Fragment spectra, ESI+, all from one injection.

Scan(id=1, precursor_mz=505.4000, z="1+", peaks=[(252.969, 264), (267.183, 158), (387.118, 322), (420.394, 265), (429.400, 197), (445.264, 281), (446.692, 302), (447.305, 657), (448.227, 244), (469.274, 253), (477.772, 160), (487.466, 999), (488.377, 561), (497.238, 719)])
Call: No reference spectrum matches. No confident formula. Precursor loses NH3 to 488.377. Retention time: 29.1 min.

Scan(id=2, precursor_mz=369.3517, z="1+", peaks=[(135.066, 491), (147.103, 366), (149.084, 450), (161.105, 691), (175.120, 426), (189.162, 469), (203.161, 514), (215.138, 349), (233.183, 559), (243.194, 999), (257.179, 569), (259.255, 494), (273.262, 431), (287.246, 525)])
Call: Tentative composition C27H45+. This scan alone may not settle the call. Some main peaks are unassigned, so the spectrum may be mixed. Retention time: 29.2 min.

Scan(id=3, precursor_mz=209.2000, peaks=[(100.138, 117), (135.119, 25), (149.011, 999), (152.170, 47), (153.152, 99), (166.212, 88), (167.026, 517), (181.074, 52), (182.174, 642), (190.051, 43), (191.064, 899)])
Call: Tentative composition C13H25N2+. This scan alone may not settle the call. Some main peaks are unassigned, so the spectrum may be mixed. Retention time: 29.2 min.

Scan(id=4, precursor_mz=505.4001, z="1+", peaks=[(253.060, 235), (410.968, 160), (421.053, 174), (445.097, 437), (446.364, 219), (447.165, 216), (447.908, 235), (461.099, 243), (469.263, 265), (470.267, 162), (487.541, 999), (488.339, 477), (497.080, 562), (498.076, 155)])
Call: Tentative composition C30H53N2O4+. This scan alone may not settle the call. Some main peaks are unassigned, so the spectrum may be mixed. Retention time: 29.3 min.

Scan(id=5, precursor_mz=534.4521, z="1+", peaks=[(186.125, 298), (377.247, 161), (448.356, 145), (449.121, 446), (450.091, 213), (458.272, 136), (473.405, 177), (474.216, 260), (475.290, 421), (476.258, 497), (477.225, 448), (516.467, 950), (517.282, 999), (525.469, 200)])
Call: Tentative composition C33H60NO4+. This scan alone may not settle the call. Retention time: 29.3 min.

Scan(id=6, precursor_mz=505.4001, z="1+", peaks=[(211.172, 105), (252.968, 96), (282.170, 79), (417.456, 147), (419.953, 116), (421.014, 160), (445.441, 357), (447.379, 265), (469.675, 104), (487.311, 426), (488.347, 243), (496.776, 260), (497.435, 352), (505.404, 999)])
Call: Tentative composition C30H53N2O4+. This scan alone may not settle the call. Some main peaks are unassigned, so the spectrum may be mixed. Retention time: 29.5 min.

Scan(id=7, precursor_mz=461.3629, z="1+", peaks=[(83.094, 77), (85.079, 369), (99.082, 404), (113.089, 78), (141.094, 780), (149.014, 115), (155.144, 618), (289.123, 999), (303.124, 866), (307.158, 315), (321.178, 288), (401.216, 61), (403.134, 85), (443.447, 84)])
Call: Tentative composition C29H49O4+. This scan alone may not settle the call. Some main peaks are unassigned, so the spectrum may be mixed. Retention time: 29.5 min.

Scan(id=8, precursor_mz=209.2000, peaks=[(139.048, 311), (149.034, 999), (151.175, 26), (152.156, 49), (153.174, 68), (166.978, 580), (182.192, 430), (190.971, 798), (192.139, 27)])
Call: Composition C13H25N2+; not identified further. This scan alone may not settle the call. Some main peaks are unassigned, so the spectrum may be mixed. Retention time: 29.6 min.

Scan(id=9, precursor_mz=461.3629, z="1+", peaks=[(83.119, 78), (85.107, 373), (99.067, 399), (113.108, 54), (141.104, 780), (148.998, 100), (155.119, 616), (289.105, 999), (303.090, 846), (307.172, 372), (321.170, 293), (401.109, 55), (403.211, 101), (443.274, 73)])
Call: Tentative composition C29H49O4+. This scan alone may not settle the call. Some main peaks are unassigned, so the spectrum may be mixed. Retention time: 29.6 min.

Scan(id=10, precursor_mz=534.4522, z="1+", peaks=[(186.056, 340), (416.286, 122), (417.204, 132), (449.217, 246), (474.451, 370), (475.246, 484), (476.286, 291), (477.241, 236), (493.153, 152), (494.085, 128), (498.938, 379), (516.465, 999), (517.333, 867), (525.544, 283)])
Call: Tentative composition C33H60NO4+. This scan alone may not settle the call. Retention time: 29.7 min.

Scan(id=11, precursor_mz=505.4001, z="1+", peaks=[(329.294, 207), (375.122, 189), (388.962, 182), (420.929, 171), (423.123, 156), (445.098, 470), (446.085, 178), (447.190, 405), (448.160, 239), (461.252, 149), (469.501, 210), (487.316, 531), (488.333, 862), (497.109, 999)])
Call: Tentative composition C30H53N2O4+. This scan alone may not settle the call. Some main peaks are unassigned, so the spectrum may be mixed. Retention time: 29.8 min.

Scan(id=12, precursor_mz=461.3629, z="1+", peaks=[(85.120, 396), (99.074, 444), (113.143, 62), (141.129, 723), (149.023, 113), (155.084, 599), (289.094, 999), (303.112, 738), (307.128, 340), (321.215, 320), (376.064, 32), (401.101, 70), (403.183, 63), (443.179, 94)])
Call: Tentative composition C29H49O4+. Another ion of the same compound would help confirm this. Some main peaks are unassigned, so the spectrum may be mixed. Retention time: 29.8 min.

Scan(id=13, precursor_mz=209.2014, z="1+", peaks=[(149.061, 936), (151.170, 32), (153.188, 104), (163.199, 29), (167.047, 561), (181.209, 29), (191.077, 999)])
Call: Likely siloxane background ion. This scan alone may not settle the call. Retention time: 29.9 min.

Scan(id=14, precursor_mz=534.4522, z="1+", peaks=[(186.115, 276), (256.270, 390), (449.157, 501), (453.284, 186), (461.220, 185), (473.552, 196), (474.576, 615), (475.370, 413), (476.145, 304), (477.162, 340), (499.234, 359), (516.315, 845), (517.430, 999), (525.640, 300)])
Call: Tentative composition C33H60NO4+. This scan alone may not settle the call. Retention time: 30.0 min.

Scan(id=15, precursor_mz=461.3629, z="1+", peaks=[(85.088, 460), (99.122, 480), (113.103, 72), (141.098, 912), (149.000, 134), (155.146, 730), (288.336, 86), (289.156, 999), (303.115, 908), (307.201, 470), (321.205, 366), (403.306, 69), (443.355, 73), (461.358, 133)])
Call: Tentative composition C29H49O4+. Another ion of the same compound would help confirm this. Some main peaks are unassigned, so the spectrum may be mixed. Retention time: 30.2 min.

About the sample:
Source: Homo sapiens
Acquired on: LTQ Velos ETD
Preparation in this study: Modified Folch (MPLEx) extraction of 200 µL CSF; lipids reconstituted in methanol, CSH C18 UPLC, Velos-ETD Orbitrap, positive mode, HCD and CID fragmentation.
Run details: clinical group: reference population (no known metabolic disease); method: lipidomics LC-MS/MS positive mode; material: cerebrospinal fluid
Study: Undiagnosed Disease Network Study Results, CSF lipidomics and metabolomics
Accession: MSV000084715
